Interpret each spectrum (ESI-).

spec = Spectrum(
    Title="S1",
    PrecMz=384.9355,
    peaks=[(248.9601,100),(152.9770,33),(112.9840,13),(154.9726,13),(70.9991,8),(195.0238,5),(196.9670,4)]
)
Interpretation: Reads as inorganic or metal-containing ion. tR 36.3 min. Collision energy 21.5.

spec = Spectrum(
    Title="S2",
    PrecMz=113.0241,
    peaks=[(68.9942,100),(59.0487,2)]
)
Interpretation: Best ion formula, uncertain: C5H5O3-. This scan alone may not settle the call. Some main peaks are unassigned, so the spectrum may be mixed. The spectrum may be mixed. tR 36.3 min. Collision energy 21.5.

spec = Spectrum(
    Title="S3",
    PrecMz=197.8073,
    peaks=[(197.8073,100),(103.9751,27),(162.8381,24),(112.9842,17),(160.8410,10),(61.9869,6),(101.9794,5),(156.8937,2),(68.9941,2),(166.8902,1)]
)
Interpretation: Reads as inorganic or metal-containing ion. tR 36.4 min. Collision energy 21.5.

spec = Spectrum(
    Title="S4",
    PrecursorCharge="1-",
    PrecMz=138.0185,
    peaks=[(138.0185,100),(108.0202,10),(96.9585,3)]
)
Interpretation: Reads as inorganic or metal-containing ion. This scan alone may not settle the call. tR 36.3 min. Collision energy 21.5.

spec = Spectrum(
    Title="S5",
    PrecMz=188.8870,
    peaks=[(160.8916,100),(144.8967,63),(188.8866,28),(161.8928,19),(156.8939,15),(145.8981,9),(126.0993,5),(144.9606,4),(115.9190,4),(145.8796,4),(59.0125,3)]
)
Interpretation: Reads as inorganic or metal-containing ion. tR 36.3 min. Collision energy 21.5.

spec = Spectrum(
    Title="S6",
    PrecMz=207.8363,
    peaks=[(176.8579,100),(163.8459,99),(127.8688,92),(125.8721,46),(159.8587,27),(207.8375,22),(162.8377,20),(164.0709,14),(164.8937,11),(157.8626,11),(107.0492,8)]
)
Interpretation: Reads as inorganic or metal-containing ion. The spectrum may be mixed. tR 36.4 min. Collision energy 21.5.

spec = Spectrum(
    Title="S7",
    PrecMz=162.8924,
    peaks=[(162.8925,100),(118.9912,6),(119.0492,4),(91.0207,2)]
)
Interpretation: Reads as inorganic or metal-containing ion. This scan alone may not settle the call. The spectrum may be mixed. tR 36.3 min. Collision energy 21.5.

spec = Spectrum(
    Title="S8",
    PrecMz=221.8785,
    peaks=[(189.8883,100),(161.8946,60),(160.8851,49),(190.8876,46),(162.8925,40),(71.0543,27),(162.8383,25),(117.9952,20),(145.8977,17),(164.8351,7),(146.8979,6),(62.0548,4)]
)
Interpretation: Reads as inorganic or metal-containing ion. tR 36.3 min. Collision energy 21.5.

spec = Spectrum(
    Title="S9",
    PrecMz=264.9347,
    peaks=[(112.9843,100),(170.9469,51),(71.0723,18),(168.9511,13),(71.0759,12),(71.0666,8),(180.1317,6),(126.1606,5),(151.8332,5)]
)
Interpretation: Reads as inorganic or metal-containing ion. tR 36.3 min. Collision energy 21.5.

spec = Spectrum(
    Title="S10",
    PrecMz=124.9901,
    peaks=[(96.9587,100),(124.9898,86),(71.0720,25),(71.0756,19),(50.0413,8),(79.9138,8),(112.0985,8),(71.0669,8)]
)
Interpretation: Reads as inorganic or metal-containing ion. This scan alone may not settle the call. tR 36.3 min. Collision energy 21.5.

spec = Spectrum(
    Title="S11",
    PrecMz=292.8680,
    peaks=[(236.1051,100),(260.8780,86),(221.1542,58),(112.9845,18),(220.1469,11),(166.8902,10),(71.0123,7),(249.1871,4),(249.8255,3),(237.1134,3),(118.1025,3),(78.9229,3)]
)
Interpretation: Reads as inorganic or metal-containing ion. This scan alone may not settle the call. The spectrum may be mixed. tR 36.4 min. Collision energy 21.5.

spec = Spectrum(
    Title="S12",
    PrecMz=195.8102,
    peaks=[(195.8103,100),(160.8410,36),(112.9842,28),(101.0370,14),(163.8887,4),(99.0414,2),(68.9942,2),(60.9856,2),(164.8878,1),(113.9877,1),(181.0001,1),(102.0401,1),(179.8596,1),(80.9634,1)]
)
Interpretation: Reads as inorganic or metal-containing ion. tR 36.3 min. Collision energy 21.5.

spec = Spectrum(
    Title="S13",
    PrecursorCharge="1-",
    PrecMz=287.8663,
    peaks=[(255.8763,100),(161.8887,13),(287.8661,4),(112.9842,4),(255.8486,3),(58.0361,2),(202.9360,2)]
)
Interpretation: Reads as inorganic or metal-containing ion. This scan alone may not settle the call. tR 36.4 min. Collision energy 21.5.

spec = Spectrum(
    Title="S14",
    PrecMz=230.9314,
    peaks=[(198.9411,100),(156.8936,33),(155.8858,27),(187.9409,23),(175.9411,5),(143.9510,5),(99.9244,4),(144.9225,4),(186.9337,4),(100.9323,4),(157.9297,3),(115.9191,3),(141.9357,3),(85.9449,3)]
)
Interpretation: Reads as inorganic or metal-containing ion. tR 36.3 min. Collision energy 21.5.

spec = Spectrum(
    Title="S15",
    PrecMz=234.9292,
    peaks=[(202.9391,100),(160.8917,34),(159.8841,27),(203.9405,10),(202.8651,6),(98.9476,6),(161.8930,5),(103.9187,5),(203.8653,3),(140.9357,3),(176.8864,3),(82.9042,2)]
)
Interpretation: Reads as inorganic or metal-containing ion. tR 36.4 min. Collision energy 21.5.

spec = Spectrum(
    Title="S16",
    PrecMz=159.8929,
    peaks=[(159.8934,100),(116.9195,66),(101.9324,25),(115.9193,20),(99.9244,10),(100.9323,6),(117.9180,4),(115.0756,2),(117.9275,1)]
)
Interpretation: Reads as inorganic or metal-containing ion. The spectrum may be mixed. tR 36.3 min. Collision energy 21.5.

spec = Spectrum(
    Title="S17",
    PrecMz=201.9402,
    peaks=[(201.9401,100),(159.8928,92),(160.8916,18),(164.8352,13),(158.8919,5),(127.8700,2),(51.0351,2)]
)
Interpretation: Reads as inorganic or metal-containing ion. tR 36.4 min. Collision energy 21.5.

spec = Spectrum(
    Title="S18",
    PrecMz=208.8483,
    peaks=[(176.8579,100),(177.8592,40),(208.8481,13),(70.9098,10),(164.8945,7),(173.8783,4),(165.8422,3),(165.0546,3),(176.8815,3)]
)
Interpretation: Reads as inorganic or metal-containing ion. tR 36.3 min. Collision energy 21.5.

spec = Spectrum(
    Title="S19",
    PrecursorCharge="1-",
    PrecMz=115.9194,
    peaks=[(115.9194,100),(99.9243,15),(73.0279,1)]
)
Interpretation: Reads as inorganic or metal-containing ion. This scan alone may not settle the call. tR 36.3 min. Collision energy 21.5.

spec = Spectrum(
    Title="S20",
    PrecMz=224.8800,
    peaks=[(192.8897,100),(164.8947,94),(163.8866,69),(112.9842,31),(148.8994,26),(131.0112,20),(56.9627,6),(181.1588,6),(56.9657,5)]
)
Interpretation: Reads as inorganic or metal-containing ion. tR 36.3 min. Collision energy 21.5.

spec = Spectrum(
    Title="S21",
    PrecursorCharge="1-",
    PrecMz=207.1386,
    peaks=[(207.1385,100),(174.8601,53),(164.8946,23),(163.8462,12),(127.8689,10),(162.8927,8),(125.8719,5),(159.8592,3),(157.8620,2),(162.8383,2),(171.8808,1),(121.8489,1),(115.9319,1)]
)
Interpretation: Reads as inorganic or metal-containing ion. The spectrum may be mixed. tR 36.3 min. Collision energy 21.5.

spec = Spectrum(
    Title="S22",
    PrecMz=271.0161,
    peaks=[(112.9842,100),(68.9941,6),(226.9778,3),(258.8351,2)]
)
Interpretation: Reads as inorganic or metal-containing ion. tR 36.3 min. Collision energy 21.5.

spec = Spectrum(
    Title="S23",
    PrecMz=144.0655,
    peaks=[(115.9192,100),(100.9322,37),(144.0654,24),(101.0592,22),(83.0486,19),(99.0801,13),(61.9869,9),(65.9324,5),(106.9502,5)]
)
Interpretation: Reads as inorganic or metal-containing ion. tR 36.3 min. Collision energy 21.5.

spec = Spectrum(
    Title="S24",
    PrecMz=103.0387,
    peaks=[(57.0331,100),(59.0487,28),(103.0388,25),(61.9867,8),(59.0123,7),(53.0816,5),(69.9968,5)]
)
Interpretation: Mass differences fit CO2 to 59.0487, CH2O2 to 57.0331. No formula scored well. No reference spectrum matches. tR 36.3 min. Collision energy 21.5.

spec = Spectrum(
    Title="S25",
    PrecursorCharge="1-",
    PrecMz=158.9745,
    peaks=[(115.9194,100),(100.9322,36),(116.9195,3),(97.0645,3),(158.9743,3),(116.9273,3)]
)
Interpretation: Reads as inorganic or metal-containing ion. tR 36.3 min. Collision energy 21.5.

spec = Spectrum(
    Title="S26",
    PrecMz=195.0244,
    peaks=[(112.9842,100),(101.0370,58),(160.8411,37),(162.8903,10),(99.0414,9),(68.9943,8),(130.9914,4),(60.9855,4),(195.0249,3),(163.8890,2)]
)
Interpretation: Reads as inorganic or metal-containing ion. tR 36.3 min. Collision energy 21.5.

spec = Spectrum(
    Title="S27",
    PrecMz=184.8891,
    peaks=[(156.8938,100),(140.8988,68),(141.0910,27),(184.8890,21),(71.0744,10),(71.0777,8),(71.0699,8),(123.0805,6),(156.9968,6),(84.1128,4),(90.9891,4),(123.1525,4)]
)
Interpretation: Mass differences fit CO to 156.8938, CO2 to 140.8988. No formula scored well. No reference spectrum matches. The spectrum may be mixed. tR 36.4 min. Collision energy 21.5.

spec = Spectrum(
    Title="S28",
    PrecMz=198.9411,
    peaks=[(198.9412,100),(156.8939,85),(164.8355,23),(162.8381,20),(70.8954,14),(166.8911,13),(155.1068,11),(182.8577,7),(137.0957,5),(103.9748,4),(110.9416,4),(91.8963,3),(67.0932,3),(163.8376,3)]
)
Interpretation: Reads as inorganic or metal-containing ion. tR 36.4 min. Collision energy 21.5.

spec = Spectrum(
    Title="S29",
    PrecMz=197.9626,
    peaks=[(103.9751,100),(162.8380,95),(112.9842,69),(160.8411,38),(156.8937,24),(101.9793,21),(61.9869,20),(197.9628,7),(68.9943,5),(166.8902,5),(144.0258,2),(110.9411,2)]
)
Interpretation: Reads as inorganic or metal-containing ion. The spectrum may be mixed. tR 36.4 min. Collision energy 21.5.

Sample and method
Organism: Solanum lycopersicum
MS platform: Thermo Q Exactive Plus Orbitrap
Material: roots
Strain: Moneymaker
Extract: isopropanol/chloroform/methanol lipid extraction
Method: C30 reversed phase, negative mode
Treatment: hypoxia (48 h waterlogging)
Title: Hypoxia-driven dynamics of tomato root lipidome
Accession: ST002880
